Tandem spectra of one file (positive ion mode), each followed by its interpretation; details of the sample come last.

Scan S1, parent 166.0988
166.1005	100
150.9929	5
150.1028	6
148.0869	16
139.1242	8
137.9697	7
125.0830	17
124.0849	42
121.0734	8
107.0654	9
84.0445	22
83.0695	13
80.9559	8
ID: Mass differences fit H2O to 148.0869. By mass alone: 84.0445 C4H6NO+. Often a marker: 84.0445 (glutamate or glutamine fragment); isomers are possible. Formula: undetermined. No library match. tR 8.7 min.

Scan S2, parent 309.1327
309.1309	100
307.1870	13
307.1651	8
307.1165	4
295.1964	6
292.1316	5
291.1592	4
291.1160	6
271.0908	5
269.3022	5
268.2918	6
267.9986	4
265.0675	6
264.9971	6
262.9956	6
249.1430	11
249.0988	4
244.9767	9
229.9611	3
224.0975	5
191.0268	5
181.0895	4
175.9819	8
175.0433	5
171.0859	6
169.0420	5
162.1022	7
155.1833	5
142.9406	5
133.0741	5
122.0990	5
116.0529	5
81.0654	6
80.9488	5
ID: Ion formula probably C16H21O6+. This spectrum alone may not be enough to confirm it. tR 9.7 min.

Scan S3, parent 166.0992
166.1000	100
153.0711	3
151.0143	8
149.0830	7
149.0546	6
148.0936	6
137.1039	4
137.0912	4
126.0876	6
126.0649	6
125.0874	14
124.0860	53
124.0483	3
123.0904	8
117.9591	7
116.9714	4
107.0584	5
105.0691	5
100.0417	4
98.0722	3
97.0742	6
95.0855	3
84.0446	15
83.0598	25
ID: By mass alone: 105.0691 C8H9+, 95.0855 C7H11+, 84.0446 C4H6NO+. Often a marker: 84.0446 (glutamate or glutamine fragment); isomers are possible. Formula: undetermined. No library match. tR 9.7 min.

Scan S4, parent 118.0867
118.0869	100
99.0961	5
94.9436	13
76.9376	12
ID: Ion formula probably C5H12NO2+. tR 9.2 min.

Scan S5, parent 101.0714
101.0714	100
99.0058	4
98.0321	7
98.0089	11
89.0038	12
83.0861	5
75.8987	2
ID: Ion formula probably C4H9N2O+. A better scan would help confirm this. tR 8.8 min.

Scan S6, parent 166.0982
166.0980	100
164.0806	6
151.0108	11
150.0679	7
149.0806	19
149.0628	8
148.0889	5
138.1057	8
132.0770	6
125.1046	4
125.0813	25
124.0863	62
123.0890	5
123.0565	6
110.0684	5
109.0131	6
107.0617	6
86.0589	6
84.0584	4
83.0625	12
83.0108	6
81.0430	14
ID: Ion formula probably C8H12N3O+. A better scan would help confirm this. tR 9.3 min.

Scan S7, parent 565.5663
565.5648	75	precursor
329.3333	4
328.3371	4
327.3393	28
311.3166	13
310.3111	100	C20H40NO+
309.3266	34	C20H41N2+
300.3088	12
299.3058	32	C18H39N2O+
283.2794	18
282.2787	78	C18H36NO+
281.2954	24	C18H37N2+
ID: Likely N-[2-(hexadecanoylamino)ethyl]octadecanamide, CCCCCCCCCCCCCCCCCC(=O)NCCNC(=O)CCCCCCCCCCCCCCC or a close isomer (C36H72N2O2, [M+H]+). Likely class: Fatty Acyls. tR 9.5 min.
Chance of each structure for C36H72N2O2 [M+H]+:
N-[2-(hexadecanoylamino)ethyl]octadecanamide, CCCCCCCCCCCCCCCCCC(=O)NCCNC(=O)CCCCCCCCCCCCCCC 73%
other 27%

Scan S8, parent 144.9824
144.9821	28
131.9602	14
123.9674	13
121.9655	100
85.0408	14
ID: Likely inorganic or metal-containing ion. tR 9.5 min.

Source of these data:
Study organism: Homo sapiens
MS platform: maXis
Study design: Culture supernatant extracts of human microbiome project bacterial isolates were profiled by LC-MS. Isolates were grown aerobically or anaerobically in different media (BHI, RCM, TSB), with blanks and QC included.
Sample: material: culture supernatant; strain: Collinsella sp. 4 8 47FAA; medium: tryptic soy broth; extract: SPE, 100% methanol elution; method: C18 reverse phase, positive ESI, maXis Impact HD; setting: anaerobic
Data set: HMP cultures full set
MassIVE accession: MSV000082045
